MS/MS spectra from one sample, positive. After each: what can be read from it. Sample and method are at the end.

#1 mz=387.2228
70.065[1.00] C4H8N+
72.081[0.21] C4H10N+
86.097[0.33] C5H12N+
102.055[0.09] C4H8NO2+
175.119[0.13] C6H15N4O2+
183.149[0.11] C10H19N2O+
187.108[0.43] C8H15N2O3+
229.155[0.28] C11H21N2O3+
274.188[0.33]
288.203[0.24]
Result: Tentative composition C17H31N4O6+. (p = 0.74). Observed at 63 s.

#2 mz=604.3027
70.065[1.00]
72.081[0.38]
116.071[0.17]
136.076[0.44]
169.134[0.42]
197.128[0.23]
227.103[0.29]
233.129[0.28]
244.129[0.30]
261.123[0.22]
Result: Small ions: 136.076 C8H10NO+, 116.071 C5H10NO2+, 72.081 C4H10N+, 70.065 C4H8N+. Tentative formulas, best first: C34H42N3O7+ (score 0.11, explains 95%). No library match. Observed at 179 s.

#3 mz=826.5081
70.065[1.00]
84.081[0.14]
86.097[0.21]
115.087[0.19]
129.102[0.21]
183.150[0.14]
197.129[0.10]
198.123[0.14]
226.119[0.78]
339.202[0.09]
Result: Small ions: 129.102 C6H13N2O+, 115.087 C5H11N2O+, 86.097 C5H12N+, 84.081 C5H10N+, 70.065 C4H8N+. No confident formula. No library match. Observed at 280 s.

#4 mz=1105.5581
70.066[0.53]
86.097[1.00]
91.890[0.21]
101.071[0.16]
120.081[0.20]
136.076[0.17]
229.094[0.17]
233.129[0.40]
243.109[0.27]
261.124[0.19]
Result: Small ions: 136.076 C8H10NO+, 120.081 C8H10N+, 101.071 C4H9N2O+, 86.097 C5H12N+, 70.066 C4H8N+. No confident formula. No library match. Observed at 350 s.

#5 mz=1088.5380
70.065[0.93] C4H8N+
87.056[0.28] C3H7N2O+
116.071[0.25] C5H10NO2+
136.076[0.23] C8H10NO+
211.108[1.00] C10H15N2O3+
233.129[0.89] C13H17N2O2+
261.124[0.64] C14H17N2O3+
325.152[0.36]
376.187[0.44]
453.209[0.17]
Result: Tentative composition C53H74N11O14+. (p = 0.58). Observed at 429 s.

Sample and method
Mass spectrometer: Q Exactive
Study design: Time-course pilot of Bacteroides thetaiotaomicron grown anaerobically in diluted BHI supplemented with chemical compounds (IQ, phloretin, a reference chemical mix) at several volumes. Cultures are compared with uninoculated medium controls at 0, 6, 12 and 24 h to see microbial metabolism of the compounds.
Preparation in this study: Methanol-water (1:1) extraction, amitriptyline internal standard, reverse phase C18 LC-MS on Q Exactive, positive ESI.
Sample: medium: diluted BHI; run type: medium control; setting: anaerobic; extract: methanol-water (1:1); method: C18 reverse phase, positive ESI, Q Exactive; treatment: none (BHI only); time: 12 h
Data set: Bacteroides thetaiotaomicron
